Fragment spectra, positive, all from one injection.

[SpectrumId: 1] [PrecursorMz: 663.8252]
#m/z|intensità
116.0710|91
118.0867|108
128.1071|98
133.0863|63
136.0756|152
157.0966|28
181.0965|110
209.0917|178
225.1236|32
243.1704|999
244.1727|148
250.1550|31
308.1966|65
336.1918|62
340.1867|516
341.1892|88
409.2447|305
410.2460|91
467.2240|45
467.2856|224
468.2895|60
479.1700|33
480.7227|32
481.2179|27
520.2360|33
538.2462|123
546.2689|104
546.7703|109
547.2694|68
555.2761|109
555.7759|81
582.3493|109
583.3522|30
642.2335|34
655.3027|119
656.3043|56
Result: By mass alone: 118.0867 C5H12NO2+, 116.0710 C5H10NO2+. Elutes at 522 s.

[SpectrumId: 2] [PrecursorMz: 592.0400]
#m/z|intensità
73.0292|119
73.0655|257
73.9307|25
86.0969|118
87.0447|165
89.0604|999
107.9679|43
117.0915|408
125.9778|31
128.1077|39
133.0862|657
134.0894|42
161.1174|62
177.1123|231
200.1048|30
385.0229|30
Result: By mass alone: 117.0915 C6H13O2+, 89.0604 C4H9O2+, 87.0447 C4H7O2+, 86.0969 C5H12N+, 73.0655 C4H9O+, 73.0292 C3H5O2+. Elutes at 518 s.

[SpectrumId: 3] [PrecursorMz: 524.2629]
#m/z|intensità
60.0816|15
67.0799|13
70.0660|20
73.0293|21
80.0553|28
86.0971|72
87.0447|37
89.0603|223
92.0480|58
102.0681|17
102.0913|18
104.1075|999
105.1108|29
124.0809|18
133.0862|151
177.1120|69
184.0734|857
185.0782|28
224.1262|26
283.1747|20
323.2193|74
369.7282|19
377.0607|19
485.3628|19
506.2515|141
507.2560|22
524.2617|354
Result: By mass alone: 104.1075 C5H14NO+, 89.0603 C4H9O2+, 86.0971 C5H12N+. Elutes at 522 s.

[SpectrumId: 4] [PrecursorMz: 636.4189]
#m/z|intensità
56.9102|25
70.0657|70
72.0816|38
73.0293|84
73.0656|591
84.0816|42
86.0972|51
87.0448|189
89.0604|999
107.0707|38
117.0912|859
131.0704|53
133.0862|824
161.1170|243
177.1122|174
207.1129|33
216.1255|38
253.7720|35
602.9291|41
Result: [M+NH4]+ of C28H58O14; best candidate, uncertain: CCOCCOCCOCCOCCOCCOCCOCCOCCOCCOCCOCCOCCOCCO. Class: Organooxygen compounds. Estimated probability 0.68. Elutes at 518 s.
Peaks:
- m/z 73.0293 C3H5O2+
- m/z 73.0656 C4H9O+
- m/z 87.0448 C4H7O2+
- m/z 89.0604 C4H9O2+
- m/z 117.0912 C6H13O2+
- m/z 131.0704 C6H11O3+
- m/z 133.0862 C6H13O3+
- m/z 177.1122 C8H17O4+
Ranked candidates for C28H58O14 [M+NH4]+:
- 68% CCOCCOCCOCCOCCOCCOCCOCCOCCOCCOCCOCCOCCOCCO
- 32% something else

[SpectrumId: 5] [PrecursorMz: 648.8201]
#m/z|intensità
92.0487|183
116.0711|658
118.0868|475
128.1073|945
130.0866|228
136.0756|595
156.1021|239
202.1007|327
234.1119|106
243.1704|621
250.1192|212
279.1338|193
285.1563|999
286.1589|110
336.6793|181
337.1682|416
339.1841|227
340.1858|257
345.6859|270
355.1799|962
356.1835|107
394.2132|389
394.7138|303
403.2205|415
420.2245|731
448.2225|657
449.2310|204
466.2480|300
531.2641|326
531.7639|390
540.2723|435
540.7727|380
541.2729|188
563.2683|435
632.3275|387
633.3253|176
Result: By mass alone: 118.0868 C5H12NO2+, 116.0711 C5H10NO2+. Elutes at 517 s.

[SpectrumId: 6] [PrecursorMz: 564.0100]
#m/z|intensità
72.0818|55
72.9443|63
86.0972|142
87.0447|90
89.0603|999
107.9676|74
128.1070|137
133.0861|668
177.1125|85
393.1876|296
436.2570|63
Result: By mass alone: 89.0603 C4H9O2+, 87.0447 C4H7O2+, 86.0972 C5H12N+, 72.0818 C4H10N+. Elutes at 516 s.

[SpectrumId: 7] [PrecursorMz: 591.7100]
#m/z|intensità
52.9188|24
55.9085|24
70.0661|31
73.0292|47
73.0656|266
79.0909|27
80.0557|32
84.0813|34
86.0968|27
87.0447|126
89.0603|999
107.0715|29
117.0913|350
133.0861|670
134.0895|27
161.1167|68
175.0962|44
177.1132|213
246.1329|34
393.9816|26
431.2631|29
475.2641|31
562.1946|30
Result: By mass alone: 89.0603 C4H9O2+, 87.0447 C4H7O2+, 73.0656 C4H9O+. Elutes at 518 s.

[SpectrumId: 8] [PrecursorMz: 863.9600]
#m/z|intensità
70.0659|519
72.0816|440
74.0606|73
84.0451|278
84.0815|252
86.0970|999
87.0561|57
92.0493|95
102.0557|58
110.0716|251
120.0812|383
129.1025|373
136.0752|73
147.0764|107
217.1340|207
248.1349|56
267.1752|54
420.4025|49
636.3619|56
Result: By mass alone: 147.0764 C5H11N2O3+, 120.0812 C8H10N+, 110.0716 C5H8N3+, 102.0557 C4H8NO2+, 92.0493 C6H6N+, 87.0561 C3H7N2O+, 86.0970 C5H12N+, 84.0815 C5H10N+, 84.0451 C4H6NO+, 74.0606 C3H8NO+, 72.0816 C4H10N+, 70.0659 C4H8N+. Elutes at 517 s.

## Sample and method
Organism: Nostoc punctiforme
Instrument: Q Exactive
Preparation in this study: Colonies and surrounding agar extracted; analysed by UPLC-MS on a Q Exactive.
This injection: genotype: wild type; strain: ATCC 29133 (PCC 73102); extract: colony and surrounding agar
Data set: Nostoc punctiforme ATCC 29133
